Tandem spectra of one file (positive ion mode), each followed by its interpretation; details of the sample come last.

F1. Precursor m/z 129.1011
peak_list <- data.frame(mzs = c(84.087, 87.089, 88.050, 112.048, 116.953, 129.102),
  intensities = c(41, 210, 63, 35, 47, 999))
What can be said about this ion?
Composition C6H13N2O+; not identified further. This scan alone may not settle the call. Retention time: 14.6 min.

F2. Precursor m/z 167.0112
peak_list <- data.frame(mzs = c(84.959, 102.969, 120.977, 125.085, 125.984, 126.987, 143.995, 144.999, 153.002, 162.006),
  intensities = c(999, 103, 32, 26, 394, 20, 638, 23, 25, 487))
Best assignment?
Reads as inorganic or metal-containing ion. Retention time: 14.7 min.

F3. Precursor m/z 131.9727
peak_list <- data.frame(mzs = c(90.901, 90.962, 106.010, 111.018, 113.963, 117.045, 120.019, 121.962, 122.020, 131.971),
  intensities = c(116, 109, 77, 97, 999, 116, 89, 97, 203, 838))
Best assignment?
Likely iron adduct ion: FeC2H6NO2+. This scan alone may not settle the call. Retention time: 14.8 min.

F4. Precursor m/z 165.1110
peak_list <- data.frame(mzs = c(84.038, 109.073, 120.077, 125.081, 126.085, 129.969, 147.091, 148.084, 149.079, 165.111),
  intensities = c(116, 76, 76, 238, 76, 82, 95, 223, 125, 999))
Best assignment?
Mass differences fit NH3 to 148.084. Tentative composition C6H14N4Na+. This spectrum alone may not be enough to confirm it. Retention time: 14.2 min.

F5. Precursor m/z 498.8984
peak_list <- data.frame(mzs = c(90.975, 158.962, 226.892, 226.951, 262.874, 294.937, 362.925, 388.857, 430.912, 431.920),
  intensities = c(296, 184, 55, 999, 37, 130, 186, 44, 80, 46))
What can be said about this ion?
Reads as inorganic or metal-containing ion. Retention time: 14.6 min.

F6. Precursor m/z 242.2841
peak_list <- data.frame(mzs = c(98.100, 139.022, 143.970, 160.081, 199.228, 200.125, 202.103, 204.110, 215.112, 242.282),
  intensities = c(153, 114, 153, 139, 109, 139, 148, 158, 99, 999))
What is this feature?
Tentative composition C16H36N+. Retention time: 14.4 min.

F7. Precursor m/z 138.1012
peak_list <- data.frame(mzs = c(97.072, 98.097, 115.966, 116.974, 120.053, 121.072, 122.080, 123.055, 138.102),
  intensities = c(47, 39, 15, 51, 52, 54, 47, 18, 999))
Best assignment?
Composition C7H12N3+; not identified further. This scan alone may not settle the call. Retention time: 14.6 min.

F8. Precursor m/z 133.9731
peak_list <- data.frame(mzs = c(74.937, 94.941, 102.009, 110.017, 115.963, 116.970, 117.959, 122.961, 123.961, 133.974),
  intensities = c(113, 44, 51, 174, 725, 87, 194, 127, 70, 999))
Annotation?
Reads as inorganic or metal-containing ion. Retention time: 14.7 min.

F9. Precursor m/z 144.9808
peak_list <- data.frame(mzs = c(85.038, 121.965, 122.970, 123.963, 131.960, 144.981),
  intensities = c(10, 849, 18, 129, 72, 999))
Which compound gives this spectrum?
Reads as inorganic or metal-containing ion. This scan alone may not settle the call. Retention time: 14.6 min.

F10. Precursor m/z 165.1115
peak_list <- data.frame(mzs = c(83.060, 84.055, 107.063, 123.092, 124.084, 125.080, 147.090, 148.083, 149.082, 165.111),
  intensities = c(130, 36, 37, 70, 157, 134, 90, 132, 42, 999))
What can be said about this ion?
Tentative composition C6H14N4Na+. This spectrum alone may not be enough to confirm it. Retention time: 14.6 min.

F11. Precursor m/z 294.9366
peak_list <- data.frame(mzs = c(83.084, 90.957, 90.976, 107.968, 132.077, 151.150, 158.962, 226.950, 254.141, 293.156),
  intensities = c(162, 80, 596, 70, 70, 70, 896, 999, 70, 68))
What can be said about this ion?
Reads as inorganic or metal-containing ion. Retention time: 14.5 min.

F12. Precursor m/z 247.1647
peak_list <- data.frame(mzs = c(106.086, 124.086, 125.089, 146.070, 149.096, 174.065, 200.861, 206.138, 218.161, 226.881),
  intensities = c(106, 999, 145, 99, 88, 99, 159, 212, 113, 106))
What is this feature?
Tentative composition C12H19N6+. This scan alone may not settle the call. Retention time: 14.6 min.

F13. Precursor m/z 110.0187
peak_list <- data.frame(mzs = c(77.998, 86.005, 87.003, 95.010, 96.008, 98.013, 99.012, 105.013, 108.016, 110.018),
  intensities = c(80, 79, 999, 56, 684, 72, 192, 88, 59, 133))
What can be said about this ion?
Likely magnesium adduct ion: MgC2H7O2Na+. Retention time: 14.8 min.

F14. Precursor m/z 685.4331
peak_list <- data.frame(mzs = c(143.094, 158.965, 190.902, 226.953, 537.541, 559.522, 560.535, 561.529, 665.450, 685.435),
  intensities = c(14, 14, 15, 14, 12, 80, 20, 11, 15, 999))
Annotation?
Tentative composition C42H63NaO4P+. This ion alone may not settle the call. Retention time: 14.3 min.

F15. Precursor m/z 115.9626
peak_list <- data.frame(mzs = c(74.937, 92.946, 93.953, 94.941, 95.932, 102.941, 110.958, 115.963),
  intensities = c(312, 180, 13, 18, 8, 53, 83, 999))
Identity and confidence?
Reads as inorganic or metal-containing ion. This scan alone may not settle the call. Retention time: 14.7 min.

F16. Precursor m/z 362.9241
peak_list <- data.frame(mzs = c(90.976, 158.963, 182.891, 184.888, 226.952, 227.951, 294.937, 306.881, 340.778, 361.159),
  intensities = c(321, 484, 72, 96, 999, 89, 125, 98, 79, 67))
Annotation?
Reads as inorganic or metal-containing ion. Retention time: 14.5 min.

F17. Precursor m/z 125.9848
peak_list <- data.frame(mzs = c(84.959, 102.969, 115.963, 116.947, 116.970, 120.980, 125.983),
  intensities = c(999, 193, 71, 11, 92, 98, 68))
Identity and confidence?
Likely calcium adduct ion: CaC3H4NO2+. Retention time: 14.7 min.

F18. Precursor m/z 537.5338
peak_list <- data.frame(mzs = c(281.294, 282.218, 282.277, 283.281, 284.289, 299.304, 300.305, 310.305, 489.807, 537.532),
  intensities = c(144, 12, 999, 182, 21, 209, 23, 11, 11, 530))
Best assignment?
Tentatively N-[2-(hexadecanoylamino)ethyl]hexadecanamide, CCCCCCCCCCCCCCCC(=O)NCCNC(=O)CCCCCCCCCCCCCCC or a related isomer (C34H68N2O2, [M+H]+). Retention time: 14.3 min.
Ranked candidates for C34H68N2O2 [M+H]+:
- 0.68 N-[2-(hexadecanoylamino)ethyl]hexadecanamide, CCCCCCCCCCCCCCCC(=O)NCCNC(=O)CCCCCCCCCCCCCCC
- 0.32 not listed

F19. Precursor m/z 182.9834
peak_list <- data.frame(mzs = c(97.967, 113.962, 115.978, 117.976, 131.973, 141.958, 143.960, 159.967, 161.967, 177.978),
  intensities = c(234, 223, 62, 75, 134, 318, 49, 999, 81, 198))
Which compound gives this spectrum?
Reads as inorganic or metal-containing ion. Retention time: 14.7 min.

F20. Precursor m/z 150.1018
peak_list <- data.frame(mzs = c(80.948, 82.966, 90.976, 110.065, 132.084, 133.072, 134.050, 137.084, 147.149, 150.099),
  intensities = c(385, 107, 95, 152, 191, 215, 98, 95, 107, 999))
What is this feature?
Unknown. Retention time: 14.5 min.

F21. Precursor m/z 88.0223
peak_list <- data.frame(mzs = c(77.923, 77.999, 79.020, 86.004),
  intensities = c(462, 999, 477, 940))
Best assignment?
Composition C3H6NS+; not identified further. This scan alone may not settle the call. Retention time: 14.7 min.

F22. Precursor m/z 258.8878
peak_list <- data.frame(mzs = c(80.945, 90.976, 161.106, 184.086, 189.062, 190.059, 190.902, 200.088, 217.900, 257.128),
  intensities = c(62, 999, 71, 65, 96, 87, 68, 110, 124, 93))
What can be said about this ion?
Likely salt cluster ion: CH5O4Cl2Na3K+. This scan alone may not settle the call. Retention time: 14.5 min.

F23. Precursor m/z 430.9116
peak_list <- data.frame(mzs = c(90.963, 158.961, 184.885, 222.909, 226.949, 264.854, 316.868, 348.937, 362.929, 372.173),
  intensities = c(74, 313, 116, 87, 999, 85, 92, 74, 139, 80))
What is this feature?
Reads as inorganic or metal-containing ion. This scan alone may not settle the call. Retention time: 14.5 min.

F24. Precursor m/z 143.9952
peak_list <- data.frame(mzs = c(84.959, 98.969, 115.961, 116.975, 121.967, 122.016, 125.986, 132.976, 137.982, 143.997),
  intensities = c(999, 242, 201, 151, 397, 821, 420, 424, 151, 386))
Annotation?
Reads as inorganic or metal-containing ion. Retention time: 14.8 min.

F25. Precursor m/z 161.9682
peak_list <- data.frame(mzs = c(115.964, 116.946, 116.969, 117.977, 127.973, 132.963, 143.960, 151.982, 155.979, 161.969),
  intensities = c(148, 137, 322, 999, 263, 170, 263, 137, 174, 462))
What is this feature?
Reads as inorganic or metal-containing ion. Retention time: 14.7 min.

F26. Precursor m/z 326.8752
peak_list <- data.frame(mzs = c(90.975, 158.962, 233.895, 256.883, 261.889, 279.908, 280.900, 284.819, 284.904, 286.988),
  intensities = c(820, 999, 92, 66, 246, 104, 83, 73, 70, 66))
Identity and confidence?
Reads as inorganic or metal-containing ion. This scan alone may not settle the call. Retention time: 14.4 min.

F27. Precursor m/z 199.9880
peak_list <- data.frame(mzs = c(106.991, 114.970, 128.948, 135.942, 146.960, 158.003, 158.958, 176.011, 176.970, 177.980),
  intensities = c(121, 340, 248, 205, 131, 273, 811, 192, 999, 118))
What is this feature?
Reads as inorganic or metal-containing ion. Retention time: 14.9 min.

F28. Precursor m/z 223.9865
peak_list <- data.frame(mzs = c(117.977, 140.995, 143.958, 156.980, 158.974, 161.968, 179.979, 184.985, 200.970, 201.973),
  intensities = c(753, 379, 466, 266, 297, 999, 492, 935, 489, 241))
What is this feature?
Reads as inorganic or metal-containing ion. Retention time: 14.6 min.

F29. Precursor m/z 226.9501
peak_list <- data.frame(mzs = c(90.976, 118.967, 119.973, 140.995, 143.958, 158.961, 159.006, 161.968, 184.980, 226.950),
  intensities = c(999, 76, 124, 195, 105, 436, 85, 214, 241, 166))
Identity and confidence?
Reads as inorganic or metal-containing ion. Retention time: 14.3 min.

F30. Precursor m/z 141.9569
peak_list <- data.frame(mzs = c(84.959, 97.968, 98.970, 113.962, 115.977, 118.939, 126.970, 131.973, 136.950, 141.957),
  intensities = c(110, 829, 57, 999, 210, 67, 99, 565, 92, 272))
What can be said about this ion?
Reads as inorganic or metal-containing ion. Retention time: 14.8 min.

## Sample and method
Sample origin: Citrus sinensis
Acquired on: maXis 4G
Preparation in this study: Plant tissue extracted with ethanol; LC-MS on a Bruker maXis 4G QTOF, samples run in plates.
Genotype: rootstock: Cleopatra Mandarin
Strain: Temple
Hlb disease rating: 3
Material: Budwood
Dataset: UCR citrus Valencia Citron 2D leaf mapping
